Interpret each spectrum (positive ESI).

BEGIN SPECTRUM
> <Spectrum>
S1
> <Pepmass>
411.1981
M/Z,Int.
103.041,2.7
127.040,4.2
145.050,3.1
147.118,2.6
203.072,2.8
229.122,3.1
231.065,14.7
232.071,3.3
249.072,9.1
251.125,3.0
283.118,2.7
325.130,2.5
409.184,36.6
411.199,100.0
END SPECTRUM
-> Ion formula C19H32NaO8+; adduct and structure open. Another ion of the same compound would help confirm this. tR 3.4 min.

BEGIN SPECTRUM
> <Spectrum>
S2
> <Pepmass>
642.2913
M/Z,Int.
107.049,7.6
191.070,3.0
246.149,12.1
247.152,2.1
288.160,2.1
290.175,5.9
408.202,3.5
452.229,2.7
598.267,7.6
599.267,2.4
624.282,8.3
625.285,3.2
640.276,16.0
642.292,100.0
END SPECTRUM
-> Losses from the precursor: H2O to 624.282. Formula candidates: C34H44NO11+, score 0.61. If right, neutral C34H43NO11, [M+H]+. Under C34H44NO11+: fragment formulas: 624.282 C34H42NO10+, 598.267 C32H40NO10+, 452.229 C23H34NO8+, 408.202 C21H30NO7+, 290.175 C17H24NO3+, 288.160 C17H22NO3+, 246.149 C15H20NO2+, 191.070 C11H11O3+, 107.049 C7H7O+. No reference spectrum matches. tR 3.9 min.

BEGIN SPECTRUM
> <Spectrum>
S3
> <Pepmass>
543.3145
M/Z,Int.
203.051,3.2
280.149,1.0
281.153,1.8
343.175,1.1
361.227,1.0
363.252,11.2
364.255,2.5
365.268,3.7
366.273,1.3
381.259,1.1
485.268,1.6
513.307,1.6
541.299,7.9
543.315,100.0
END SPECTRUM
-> Losses from the precursor: C6H10O5 to 381.259, C6H12O6 to 363.252. No confident formula. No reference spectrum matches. tR 4.5 min.

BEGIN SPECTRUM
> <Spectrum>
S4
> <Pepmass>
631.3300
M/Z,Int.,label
161.059,8.1,C10H9O2+
289.054,17.9,
291.100,20.6,
323.129,19.7,
365.269,10.7,
381.261,7.2,
383.276,9.6,
545.331,7.9,
585.327,36.5,C28H50NaO11+
586.326,15.9,
587.343,19.4,C28H52NaO11+
588.351,7.5,
629.317,76.2,
631.331,100.0,C29H52NaO13+ precursor
END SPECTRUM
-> Likely formula C29H52O13 ([M+Na]+, ion C29H52NaO13+). tR 4.6 min.

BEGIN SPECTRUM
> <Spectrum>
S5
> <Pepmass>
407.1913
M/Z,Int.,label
107.086,19.8,C8H11+
121.101,11.0,C9H13+
135.116,8.2,C10H15+
145.101,11.0,C11H13+
149.096,11.0,C10H13O+
151.075,11.0,C9H11O2+
163.112,42.1,C11H15O+
167.106,20.1,C10H15O2+
169.085,100.0,C9H13O3+
170.089,10.3,
181.122,15.0,C11H17O2+
191.106,15.1,C12H15O2+
209.117,7.8,C12H17O3+
227.128,14.0,C12H19O4+
END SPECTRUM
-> Likely formula C18H30O10 ([M+H]+, ion C18H31O10+). tR 3.5 min.

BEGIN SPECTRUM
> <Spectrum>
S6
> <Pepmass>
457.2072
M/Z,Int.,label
107.087,18.8,C8H11+
109.028,27.9,C6H5O2+
121.100,16.0,C9H13+
127.038,100.0,C6H7O3+
131.084,31.9,C10H11+
133.101,16.6,C10H13+
149.097,15.7,C10H13O+
149.132,31.3,C11H17+
151.112,40.1,C10H15O+
191.142,14.4,C13H19O+
209.153,18.1,C13H21O2+
213.038,26.2,C9H9O6+
315.135,16.6,
439.197,16.0,C22H31O9+
END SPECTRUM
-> Likely formula C22H32O10 ([M+H]+, ion C22H33O10+). tR 3.9 min.

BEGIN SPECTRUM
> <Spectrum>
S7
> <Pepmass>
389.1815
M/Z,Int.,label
107.085,38.9,C8H11+
118.065,11.8,
121.065,16.2,C8H9O+
121.102,18.3,C9H13+
135.080,19.2,C9H11O+
135.115,9.4,C10H15+
145.102,27.8,C11H13+
159.093,9.6,
163.112,100.0,C11H15O+
169.031,10.3,
181.122,11.7,C11H17O2+
191.104,41.9,
209.122,9.4,
211.041,13.9,
END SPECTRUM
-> Likely formula C18H28O9 ([M+H]+, ion C18H29O9+). tR 4.0 min.

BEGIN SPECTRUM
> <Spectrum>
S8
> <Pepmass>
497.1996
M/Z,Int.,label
249.147,7.5,
271.042,8.5,
289.051,3.8,C9H14NaO9+
411.198,21.3,C19H32NaO8+
412.210,3.3,
427.165,8.5,
435.208,3.4,
445.175,3.5,
451.193,5.3,C21H32NaO9+
453.209,56.3,C21H34NaO9+
454.212,12.5,
494.175,3.9,
495.181,10.2,
497.200,100.0,C22H34NaO11+ precursor
END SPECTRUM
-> Likely formula C22H34O11 ([M+Na]+, ion C22H34NaO11+). tR 3.9 min.

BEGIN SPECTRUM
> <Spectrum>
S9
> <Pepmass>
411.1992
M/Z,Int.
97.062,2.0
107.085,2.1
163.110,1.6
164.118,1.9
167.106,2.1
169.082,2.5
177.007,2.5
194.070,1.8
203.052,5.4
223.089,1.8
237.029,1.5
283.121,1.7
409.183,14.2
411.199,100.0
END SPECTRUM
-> Tentative composition C19H32NaO8+. A better scan would help confirm this. tR 3.5 min.

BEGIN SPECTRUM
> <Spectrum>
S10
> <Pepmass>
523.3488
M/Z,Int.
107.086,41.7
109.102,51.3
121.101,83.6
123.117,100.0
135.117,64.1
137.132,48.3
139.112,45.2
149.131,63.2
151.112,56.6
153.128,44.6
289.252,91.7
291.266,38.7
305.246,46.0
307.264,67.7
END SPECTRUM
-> Small ions: 153.128 C10H17O+, 135.117 C10H15+, 123.117 C9H15+, 121.101 C9H13+, 109.102 C8H13+, 107.086 C8H11+. No confident formula. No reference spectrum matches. tR 4.5 min.

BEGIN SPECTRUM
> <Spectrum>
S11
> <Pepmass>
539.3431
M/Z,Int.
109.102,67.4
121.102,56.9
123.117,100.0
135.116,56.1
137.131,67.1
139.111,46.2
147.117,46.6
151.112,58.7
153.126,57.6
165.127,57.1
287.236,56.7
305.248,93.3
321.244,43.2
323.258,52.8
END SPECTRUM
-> Small ions: 147.117 C11H15+, 123.117 C9H15+, 121.102 C9H13+, 109.102 C8H13+. No confident formula. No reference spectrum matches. tR 4.1 min.

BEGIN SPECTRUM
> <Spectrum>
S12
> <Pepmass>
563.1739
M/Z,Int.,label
243.063,6.6,
255.064,1.8,
297.110,14.4,
298.116,3.4,
315.120,24.4,
316.125,2.6,
343.117,8.5,
459.162,5.4,
477.174,20.5,
478.178,6.2,
519.185,100.0,C24H32NaO11+
520.188,23.2,
521.197,4.2,
563.175,88.7,C25H32NaO13+ precursor
END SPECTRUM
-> Tentative composition C25H32NaO13+. tR 4.4 min.

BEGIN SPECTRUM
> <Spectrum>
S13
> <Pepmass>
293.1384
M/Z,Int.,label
173.059,20.8,C11H9O2+
175.075,6.5,C11H11O2+
177.093,4.5,
191.072,16.4,
203.071,30.9,C12H11O3+
204.075,4.6,
209.078,4.5,
215.067,4.9,
221.080,100.0,C12H13O4+
222.086,13.8,
223.085,4.8,
233.084,4.8,
257.130,5.3,
293.138,6.1,C16H21O5+ precursor
END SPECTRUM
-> Tentative composition C16H21O5+. Another ion of the same compound would help confirm this. tR 6.1 min.

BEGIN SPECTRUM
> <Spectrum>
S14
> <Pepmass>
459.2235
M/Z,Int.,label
109.101,66.8,C8H13+
119.086,15.6,C9H11+
123.081,12.6,C8H11O+
133.100,20.2,C10H13+
135.117,100.0,C10H15+
137.096,37.1,C9H13O+
149.133,14.9,C11H17+
151.111,15.4,C10H15O+
151.148,32.3,C11H19+
175.148,56.2,C13H19+
193.159,96.8,C13H21O+
194.162,13.6,
211.169,97.0,C13H23O2+
212.171,18.5,
END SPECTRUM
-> [M+H]+ of C22H34O10; a weak lead is CC1=CC(=O)CC(C)(C)C1CCC(C)OC1OC(COC(=O)CC(=O)O)C(O)C(O)C1O or something close to it. Likely class: Fatty Acyls. tR 4.4 min.
Chance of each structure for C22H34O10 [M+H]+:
  68% CC1=CC(=O)CC(C)(C)C1CCC(C)OC1OC(COC(=O)CC(=O)O)C(O)C(O)C1O
  32% none of these

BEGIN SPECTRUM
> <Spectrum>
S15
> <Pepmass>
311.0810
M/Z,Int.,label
92.050,19.3,C6H6N+ (piece *c1ccc(N)cc1)
108.044,35.0,C6H6NO+
127.050,4.7,C5H7N2O2+
141.052,4.2,
154.061,12.0,C6H8N3O2+ (piece *Nc1cc(OC)nc(OC)n1)
155.069,8.1,
156.011,36.9,C6H6NO2S+ (piece *S(=O)(=O)c1ccc(N)cc1)
156.076,100.0,C6H10N3O2+ (piece *Nc1cc(OC)nc(OC)n1)
157.079,6.7,
173.058,9.8,
218.023,8.5,C6H8N3O4S+ (piece *S(=O)(=O)Nc1cc(OC)nc(OC)n1)
230.080,5.1,
245.103,11.3,C12H13N4O2+
311.081,16.9,C12H15N4O4S+ precursor
END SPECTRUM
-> Likely Sulfadimethoxine, COc1cc(NS(=O)(=O)c2ccc(N)cc2)nc(OC)n1 (C12H14N4O4S, [M+H]+). Likely class: Benzene and substituted derivatives. tR 4.4 min.
Chance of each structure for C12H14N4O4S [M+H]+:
  79% Sulfadimethoxine, COc1cc(NS(=O)(=O)c2ccc(N)cc2)nc(OC)n1
  9% sulphamoprine, COc1cc(OC)nc(NS(=O)(=O)c2ccc(N)cc2)n1
  5% Sulfadoxine, COc1ncnc(NS(=O)(=O)c2ccc(N)cc2)c1OC
  7% none of these

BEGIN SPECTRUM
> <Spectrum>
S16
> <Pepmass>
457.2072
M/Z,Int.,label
107.086,34.0,C8H11+
109.029,30.7,C6H5O2+
127.039,100.0,C6H7O3+
131.086,45.2,C10H11+
133.101,76.0,C10H13+
147.117,29.1,C11H15+
149.096,32.8,C10H13O+
149.132,27.2,C11H17+
151.111,46.8,C10H15O+
173.132,39.4,C13H17+
191.144,47.2,C13H19O+
209.154,47.2,C13H21O2+
213.039,35.0,C9H9O6+
455.190,54.5,
END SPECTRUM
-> Likely formula C22H32O10 ([M+H]+, ion C22H33O10+). tR 3.9 min.

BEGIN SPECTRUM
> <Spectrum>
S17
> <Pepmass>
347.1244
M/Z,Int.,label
137.059,13.3,C8H9O2+
241.100,10.8,
255.078,26.7,C14H11N2O3+
255.114,13.0,C15H15N2O2+
269.091,18.0,C15H13N2O3+
273.089,18.3,C14H13N2O4+
283.107,42.2,C16H15N2O3+
293.090,15.9,C17H13N2O3+
301.120,12.0,C16H17N2O4+
311.102,81.9,C17H15N2O4+
312.101,12.4,
329.114,100.0,C17H17N2O5+
330.118,19.6,
347.124,25.8,C17H19N2O6+ precursor
END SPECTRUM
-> Likely formula C17H18N2O6 ([M+H]+, ion C17H19N2O6+). tR 3.9 min.
Chance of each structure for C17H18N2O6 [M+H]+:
  20% O=Cc1cc(CCC(=O)O)c(Cc2[nH]c(C=O)cc2CCC(=O)O)[nH]1
  80% none of these

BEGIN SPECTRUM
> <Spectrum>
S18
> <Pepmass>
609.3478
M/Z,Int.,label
111.081,28.0,C7H11O+
123.117,64.0,C9H15+
135.117,27.6,C10H15+
137.133,39.8,C10H17+
139.112,29.5,C9H15O+
149.133,33.7,C11H17+
151.113,39.4,C10H15O+
153.127,48.6,C10H17O+
165.127,32.9,C11H17O+
181.123,31.9,C11H17O2+
289.252,97.4,C20H33O+
291.267,40.9,C20H35O+
307.263,100.0,C20H35O2+
308.266,28.1,
END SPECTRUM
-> Likely formula C29H52O13 ([M+H]+, ion C29H53O13+). Another ion of the same compound would help confirm this. tR 4.5 min.

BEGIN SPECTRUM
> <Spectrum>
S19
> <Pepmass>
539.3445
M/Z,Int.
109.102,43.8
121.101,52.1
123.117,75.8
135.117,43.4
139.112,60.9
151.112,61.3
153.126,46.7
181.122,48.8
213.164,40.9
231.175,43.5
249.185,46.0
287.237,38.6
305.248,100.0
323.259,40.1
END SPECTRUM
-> Small ions: 135.117 C10H15+, 123.117 C9H15+, 121.101 C9H13+, 109.102 C8H13+. No confident formula. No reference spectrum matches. tR 4.0 min.

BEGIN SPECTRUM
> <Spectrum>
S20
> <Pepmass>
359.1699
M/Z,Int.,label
121.064,2.2,
125.059,2.7,
133.101,2.1,
135.117,3.1,
149.059,21.6,C9H9O2+
150.062,3.1,
161.096,2.0,
167.070,18.2,C9H11O3+
177.054,76.8,C10H9O3+
178.057,9.9,
179.107,5.4,C11H15O2+
195.064,100.0,C10H11O4+
196.067,11.7,
197.115,5.6,
END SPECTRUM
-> Tentative composition C17H27O8+. tR 3.3 min.

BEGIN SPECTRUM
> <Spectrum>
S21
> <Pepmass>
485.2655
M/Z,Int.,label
95.086,5.8,C7H11+
109.101,6.6,C8H13+
119.086,3.8,
121.101,3.7,
148.997,100.0,C2H7NaO4P+
167.010,6.5,
218.997,5.2,
223.036,4.2,
337.212,7.4,
337.274,72.7,C21H37O3+
338.280,21.9,
339.281,3.5,
359.255,5.1,C21H36NaO3+
485.265,48.5,C23H43NaO7P+ precursor
END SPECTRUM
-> [M+Na]+ of C23H43O7P; a weak lead is CCCCCC=CCC=CCCCCCCCC(=O)OCC(O)COP(=O)(O)OCC or something close to it. Likely class: Glycerophospholipids. tR 7.5 min.
Chance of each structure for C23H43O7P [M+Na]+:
  35% CCCCCC=CCC=CCCCCCCCC(=O)OCC(O)COP(=O)(O)OCC
  7% CCCCCC=CCC=CCCCCCCCC(=O)OCC(O)COP(=O)(OC)OC (in silico)
  58% none of these

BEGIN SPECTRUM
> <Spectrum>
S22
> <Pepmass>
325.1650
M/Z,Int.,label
145.069,2.3,
173.059,7.4,C11H9O2+
191.073,7.5,
192.072,2.4,
203.070,22.2,
204.070,3.3,
205.088,3.7,
221.081,100.0,C12H13O4+
222.083,12.0,
233.082,3.5,
257.118,3.9,
275.126,7.2,C16H19O4+
293.136,2.4,
END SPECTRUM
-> Tentative composition C17H25O6+. Another ion of the same compound would help confirm this. tR 5.6 min.

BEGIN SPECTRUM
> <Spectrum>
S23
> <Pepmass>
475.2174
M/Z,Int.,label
97.065,43.7,C6H9O+
107.085,29.3,C8H11+
109.028,30.7,C6H5O2+
121.102,23.3,C9H13+
127.039,75.4,C6H7O3+
145.049,26.8,C6H9O4+
149.132,100.0,C11H17+
151.112,28.8,C10H15O+
163.148,23.7,C12H19+
173.132,22.1,C13H17+
191.143,59.2,C13H19O+
209.153,78.2,C13H21O2+
227.164,60.0,C13H23O3+
303.049,69.3,
END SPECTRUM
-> Tentative composition C22H35O11+. tR 3.9 min.

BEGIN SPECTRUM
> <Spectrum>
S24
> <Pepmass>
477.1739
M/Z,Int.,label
133.105,4.6,
163.150,4.4,
198.111,9.8,
209.152,4.5,
211.168,8.0,
216.124,13.7,
230.174,7.1,
289.055,17.6,C11H13O9+
297.109,12.0,C16H18NaO4+
303.048,10.1,C13H12NaO7+
315.121,16.9,C16H20NaO5+
393.195,4.2,
435.197,13.3,
477.176,100.0,C22H30NaO10+ precursor
END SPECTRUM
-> Likely formula C22H30O10 ([M+Na]+, ion C22H30NaO10+). A better scan would help confirm this. tR 4.3 min.

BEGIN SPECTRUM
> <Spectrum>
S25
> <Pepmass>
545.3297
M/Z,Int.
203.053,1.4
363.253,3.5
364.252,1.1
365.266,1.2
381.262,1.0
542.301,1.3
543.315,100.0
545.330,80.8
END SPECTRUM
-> Formula candidates: C26H50NaO10+, score 0.21; C32H49O5S+, score 0.12. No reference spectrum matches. tR 4.6 min.

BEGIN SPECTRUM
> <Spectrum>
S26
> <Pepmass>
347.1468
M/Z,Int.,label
131.003,2.4,
243.062,100.0,C12H12NaO4+
244.067,10.2,
245.065,1.6,
315.116,6.1,
347.146,15.7,C17H24NaO6+ precursor
END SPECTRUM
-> Tentative composition C17H24NaO6+. tR 5.6 min.

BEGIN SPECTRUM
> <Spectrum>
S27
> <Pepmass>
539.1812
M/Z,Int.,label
109.102,39.4,C8H13+
121.102,21.7,C9H13+
123.115,24.3,
133.101,24.9,C10H13+
135.117,59.9,C10H15+
149.134,31.4,
175.147,29.7,C13H19+
193.160,61.8,C13H21O+
211.170,74.8,C13H23O2+
219.064,38.8,C12H11O4+
273.115,42.3,C13H21O4S+
280.143,48.4,
323.261,36.4,
363.251,100.0,
END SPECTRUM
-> Tentative composition C22H35O13S+. Likely class: Fatty Acyls. tR 4.5 min.

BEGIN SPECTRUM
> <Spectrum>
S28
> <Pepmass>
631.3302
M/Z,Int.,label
285.121,7.7,
289.053,22.5,
363.249,14.6,C20H36NaO4+
365.270,12.5,C22H37O4+
381.263,11.8,
383.278,12.4,
543.313,6.8,
545.325,7.2,C26H50NaO10+
585.326,33.5,C28H50NaO11+
586.328,9.2,
587.343,30.1,C28H52NaO11+
588.343,8.9,
629.317,94.7,
631.330,100.0,C29H52NaO13+ precursor
END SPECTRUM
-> Likely formula C29H52O13 ([M+Na]+, ion C29H52NaO13+). tR 4.6 min.

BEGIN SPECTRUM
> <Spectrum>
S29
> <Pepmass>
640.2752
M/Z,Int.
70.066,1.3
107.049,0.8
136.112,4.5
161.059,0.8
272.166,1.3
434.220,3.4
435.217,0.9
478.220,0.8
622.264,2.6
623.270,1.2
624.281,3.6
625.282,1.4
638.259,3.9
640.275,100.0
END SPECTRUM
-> Losses from the precursor: H2O to 622.264, C6H10O5 to 478.220. Formula candidates: C34H42NO11+, score 0.62. Under C34H42NO11+: assigned ions: 622.264 C34H40NO10+, 478.220 C28H32NO6+, 435.217 C27H31O5+, 434.220 C23H32NO7+, 272.166 C17H22NO2+, 161.059 C10H9O2+, 136.112 C9H14N+, 107.049 C7H7O+, 70.066 C4H8N+. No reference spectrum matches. tR 3.8 min.

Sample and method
Source given for the study: food metagenome
MS platform: maXis
Run details: extract: ethanol-water (19:1); material: Cilantro_raw; food category: food_source_plant; method: C18 reverse phase UHPLC, ESI positive, Bruker maXis impact HD; setting: solid material, frozen
Project: GFOP - Food - Beverage - Data set 1
